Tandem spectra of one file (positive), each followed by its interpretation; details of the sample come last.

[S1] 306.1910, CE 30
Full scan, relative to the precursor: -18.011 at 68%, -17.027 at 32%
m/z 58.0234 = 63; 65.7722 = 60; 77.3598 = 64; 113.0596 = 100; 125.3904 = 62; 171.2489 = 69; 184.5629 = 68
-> Best ion formula, uncertain: C14H28NO6+. This scan alone may not settle the call. Some main peaks are unassigned, so the spectrum may be mixed. Elutes at 4.6 min.

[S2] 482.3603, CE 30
m/z 58.0651 = 77 [C3H8N+]; 88.1122 = 38 [C5H14N+]; 89.0594 = 89; 133.0859 = 100; 283.1745 = 45
-> Best ion formula, uncertain: C26H53KNO4+. This ion alone may not settle the call. The spectrum may be mixed. Elutes at 4.6 min.

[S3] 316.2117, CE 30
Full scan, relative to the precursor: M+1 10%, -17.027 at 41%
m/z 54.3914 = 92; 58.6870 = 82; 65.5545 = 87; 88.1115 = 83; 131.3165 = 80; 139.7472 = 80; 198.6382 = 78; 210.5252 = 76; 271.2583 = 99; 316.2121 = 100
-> Composition C16H30NO5+; not identified further. This scan alone may not settle the call. Some main peaks are unassigned, so the spectrum may be mixed. Elutes at 4.6 min.

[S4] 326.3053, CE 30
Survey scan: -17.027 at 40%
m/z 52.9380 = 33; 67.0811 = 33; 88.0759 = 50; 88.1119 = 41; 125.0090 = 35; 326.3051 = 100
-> Composition C20H40NO2+; not identified further. Elutes at 4.6 min.

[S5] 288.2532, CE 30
m/z 88.0757 = 61 [C4H10NO+]; 104.0920 = 15; 106.0860 = 100 [C4H12NO2+]
-> [M+H]+ of C16H33NO3; a weak lead is Lauryl diethanolamide, CCCCCCCCCCCC(=O)N(CCO)CCO or something close to it. Class: Fatty Acyls. The spectrum may be mixed. Elutes at 4.6 min.
Possible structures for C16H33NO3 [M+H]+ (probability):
- Lauryl diethanolamide, CCCCCCCCCCCC(=O)N(CCO)CCO: 0.32
- not listed: 0.68

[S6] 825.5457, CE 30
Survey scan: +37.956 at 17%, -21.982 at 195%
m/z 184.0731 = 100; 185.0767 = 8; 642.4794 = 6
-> Composition C45H79NO10P+; not identified further. What was isolated is the M+1 isotope of that ion. Elutes at 4.6 min.

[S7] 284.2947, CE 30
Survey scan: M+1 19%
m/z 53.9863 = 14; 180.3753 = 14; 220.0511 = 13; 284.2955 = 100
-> Composition C18H38NO+; not identified further. May be an in-source fragment. Elutes at 4.6 min.

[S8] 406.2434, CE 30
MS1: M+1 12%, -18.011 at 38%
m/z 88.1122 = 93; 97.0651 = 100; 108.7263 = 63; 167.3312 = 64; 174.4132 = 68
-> Best ion formula, uncertain: C19H36NO8+. This scan alone may not settle the call. Some main peaks are unassigned, so the spectrum may be mixed. Elutes at 4.6 min.

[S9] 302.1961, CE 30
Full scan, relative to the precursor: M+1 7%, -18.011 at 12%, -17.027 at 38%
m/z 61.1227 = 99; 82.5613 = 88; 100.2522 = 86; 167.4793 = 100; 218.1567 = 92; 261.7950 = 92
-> Best ion formula, uncertain: C15H28NO5+. This scan alone may not settle the call. Some main peaks are unassigned, so the spectrum may be mixed. Elutes at 4.6 min.

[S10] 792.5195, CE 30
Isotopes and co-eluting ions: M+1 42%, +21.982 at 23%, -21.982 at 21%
m/z 184.0732 = 100 [C5H15NO4P+]; 792.5208 = 4 [precursor]
-> A weak lead: PC 36:7;O, C44H74NO9P, [M+H]+. Elutes at 4.6 min.

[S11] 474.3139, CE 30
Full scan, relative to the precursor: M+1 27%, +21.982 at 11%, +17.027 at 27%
m/z 57.0697 = 3; 88.1120 = 6 [C5H14N+]; 306.1259 = 19; 362.1878 = 100 [C20H29NO3P+]; 362.2463 = 4; 418.2504 = 30 [C24H37NO3P+ (loss of C4H8)]; 474.3157 = 4 [precursor]
-> Best ion formula, uncertain: C28H45NO3P+. Class: Benzene and substituted derivatives. Elutes at 4.6 min.
Possible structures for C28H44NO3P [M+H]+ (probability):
- CC(C)(C)c1ccc(OP(N)(=O)Oc2ccc(C(C)(C)C)cc2C(C)(C)C)c(C(C)(C)C)c1 (in silico): 0.18
- not listed: 0.82

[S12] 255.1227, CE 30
m/z 107.0858 = 87 [C8H11+]; 109.1007 = 100 [C8H13+]; 194.0122 = 92; 198.1620 = 74; 219.1022 = 96 [C13H15O3+ (loss of 2 H2O)]
-> Best ion formula, uncertain: C13H19O5+. This ion alone may not settle the call. The spectrum may be mixed. Elutes at 4.6 min.

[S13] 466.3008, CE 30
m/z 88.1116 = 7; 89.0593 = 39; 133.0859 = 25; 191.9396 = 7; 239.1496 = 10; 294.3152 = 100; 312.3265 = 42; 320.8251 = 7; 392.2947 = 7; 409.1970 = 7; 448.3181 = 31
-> Formula candidates: C22H44NO9+ (score 0.65, explains 48%). Assuming C22H44NO9+: fragments: 133.0859 C6H13O3+, 89.0593 C4H9O2+. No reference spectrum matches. The spectrum may be mixed. Elutes at 4.6 min.

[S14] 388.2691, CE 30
m/z 53.3741 = 18; 58.3395 = 16; 59.0604 = 23; 88.1119 = 100 [C5H14N+]; 141.3257 = 15
-> Best ion formula, uncertain: C20H38NO6+. This scan alone may not settle the call. The spectrum may be mixed. Elutes at 4.6 min.

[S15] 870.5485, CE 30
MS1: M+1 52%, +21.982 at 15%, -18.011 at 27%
m/z 184.0731 = 100 [C5H15NO4P+]
-> Best ion formula, uncertain: C46H81NO12P+. Elutes at 4.6 min.
Possible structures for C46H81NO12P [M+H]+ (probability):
- CCCCCC(O)C=CC1C(=O)CC(O)C1CCCCCCC(=O)OCC(COP(=O)(O)OCC[N+](C)(C)C)OC(=O)CCCCCCCCc1oc(CCC)c(C)c1C: 0.06
- CCCCCC(O)C=CC1C(=O)CC(O)C1CCCCCCC(=O)OC(COC(=O)CCCCCCCCc1oc(CCC)c(C)c1C)COP(=O)(O)OCC[N+](C)(C)C: 0.06
- not listed: 0.88

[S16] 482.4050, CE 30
m/z 58.0650 = 100; 88.1122 = 48; 89.0598 = 59; 123.0796 = 26 [C8H11O+]; 133.0859 = 44; 177.1124 = 30; 283.1751 = 33 [C12H27O7+]
-> Best ion formula, uncertain: C25H56NO7+. The spectrum may be mixed. Elutes at 4.6 min.

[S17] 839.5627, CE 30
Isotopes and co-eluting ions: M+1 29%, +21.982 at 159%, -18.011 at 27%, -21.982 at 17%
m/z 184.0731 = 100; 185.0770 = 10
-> [M]+ of C46H81NO10P; a weak lead is PC(MonoMe(11,3)/MonoMe(11,3)), CCCc1cc(C)c(CCCCCCCCCCC(=O)OCC(COP(=O)(O)OCC[N+](C)(C)C)OC(=O)CCCCCCCCCCc2oc(CCC)cc2C)o1 or something close to it. Class: Glycerophospholipids. What was isolated is the M+1 isotope of that ion. Elutes at 4.6 min.

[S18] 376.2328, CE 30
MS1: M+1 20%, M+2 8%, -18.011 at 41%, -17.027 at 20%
m/z 88.1120 = 100 [C5H14N+]; 99.0435 = 48 [C5H7O2+]; 189.5965 = 41; 240.8415 = 41
-> Best ion formula, uncertain: C18H34NO7+. This scan alone may not settle the call. Elutes at 4.6 min.

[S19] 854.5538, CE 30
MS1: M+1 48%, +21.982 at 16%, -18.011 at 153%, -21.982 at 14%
m/z 184.0731 = 100 [C5H15NO4P+]; 854.5515 = 3 [precursor]
-> Best ion formula, uncertain: C46H81NO11P+. Elutes at 4.6 min.

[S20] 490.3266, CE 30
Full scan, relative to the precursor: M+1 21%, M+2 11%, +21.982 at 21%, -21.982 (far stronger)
m/z 88.1120 = 7 [C5H14N+]; 120.9657 = 3; 145.9979 = 6 [C2H6NNaO3P+]; 367.3176 = 6 [C21H44NaO3+]; 429.2747 = 16; 447.2037 = 4; 447.2843 = 100 [C21H45NaO6P+ (loss of C2H5N)]; 448.2870 = 6; 490.3235 = 13 [precursor]
-> Probably LPE O-18:0, C23H50NO6P, as [M+Na]+. Elutes at 4.6 min.

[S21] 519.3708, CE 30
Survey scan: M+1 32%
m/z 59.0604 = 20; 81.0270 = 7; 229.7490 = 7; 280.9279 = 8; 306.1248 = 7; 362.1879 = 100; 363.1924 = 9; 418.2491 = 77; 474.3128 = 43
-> Mass differences fit C2H7N to 474.3128. Small ions: 59.0604 C2H7N2+. Formula candidates: C30H52N2O3P+ (score 0.27, explains 75%). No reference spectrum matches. Elutes at 4.6 min.

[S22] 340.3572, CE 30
m/z 62.0599 = 37 [C2H8NO+]; 130.0701 = 8; 260.0949 = 8; 284.2943 = 10 [C18H38NO+ (loss of C4H8)]; 298.3098 = 42 [C19H40NO+ (loss of C3H6)]; 338.7300 = 7; 340.3563 = 100 [precursor]
-> Likely formula C22H45NO ([M+H]+, ion C22H46NO+). The spectrum may be mixed. Elutes at 4.6 min.

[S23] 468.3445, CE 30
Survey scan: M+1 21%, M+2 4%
m/z 57.0698 = 23 [C4H9+]; 62.0599 = 100 [C2H8NO+]; 71.0853 = 31 [C5H11+]; 75.0439 = 86 [C3H7O2+]; 85.1010 = 25 [C6H13+]; 88.1119 = 11 [C5H14N+]; 89.0595 = 15; 98.9838 = 26 [H4O4P+]; 133.0855 = 9; 142.0264 = 20 [C2H9NO4P+]; 155.0103 = 21 [C3H8O5P+]; 173.0210 = 21 [C3H10O6P+]; 327.3255 = 27 [C21H43O2+]; 425.3025 = 37 [C21H46O6P+ (loss of C2H5N)]
-> A weak lead: LPE O-18:0, C23H50NO6P, [M+H]+. Elutes at 4.6 min.

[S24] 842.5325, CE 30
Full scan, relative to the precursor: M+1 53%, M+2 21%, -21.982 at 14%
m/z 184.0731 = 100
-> Best ion formula, uncertain: C46H78NNaO9P+. This ion alone may not settle the call. Elutes at 4.6 min.

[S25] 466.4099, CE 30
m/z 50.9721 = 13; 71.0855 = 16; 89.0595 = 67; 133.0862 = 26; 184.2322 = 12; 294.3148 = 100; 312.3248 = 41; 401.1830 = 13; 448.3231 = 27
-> Best ion formula, uncertain: C25H56NO6+. This spectrum alone may not be enough to confirm it. The spectrum may be mixed. Elutes at 4.6 min.

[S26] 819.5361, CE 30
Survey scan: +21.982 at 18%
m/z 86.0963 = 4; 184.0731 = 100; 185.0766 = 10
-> Probably PC 38:8;O, C46H76NO9P, as [M+H]+. What was isolated is the M+1 isotope of that ion. Elutes at 4.6 min.

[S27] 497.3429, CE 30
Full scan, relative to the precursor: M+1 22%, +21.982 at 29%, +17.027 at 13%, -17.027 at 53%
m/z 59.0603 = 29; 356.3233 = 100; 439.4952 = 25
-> Composition C24H51NO7P+; not identified further. What was isolated is the M+1 isotope of that ion. Elutes at 4.6 min.

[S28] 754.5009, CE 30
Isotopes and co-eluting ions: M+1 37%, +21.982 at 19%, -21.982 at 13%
m/z 184.0524 = 4; 184.0732 = 100 [C5H15NO4P+]; 754.5023 = 4 [precursor]
-> Best ion formula, uncertain: C41H73NO9P+. This ion alone may not settle the call. Elutes at 4.6 min.

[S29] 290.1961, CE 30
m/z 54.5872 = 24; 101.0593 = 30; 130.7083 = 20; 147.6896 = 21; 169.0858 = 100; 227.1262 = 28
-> Best ion formula, uncertain: C14H28NO5+. This scan alone may not settle the call. Some main peaks are unassigned, so the spectrum may be mixed. The spectrum may be mixed. Elutes at 4.6 min.

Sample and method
MS platform: Thermo Orbitrap ID-X Tribrid
Run details: method: positive mode lipidomics, C18; run type: pooled QC; chromatography: Reversed phase; Thermo Accucore Vanquish C18+ UHPLC (100 x 2.1mm, 1.5um); material: Worms
Data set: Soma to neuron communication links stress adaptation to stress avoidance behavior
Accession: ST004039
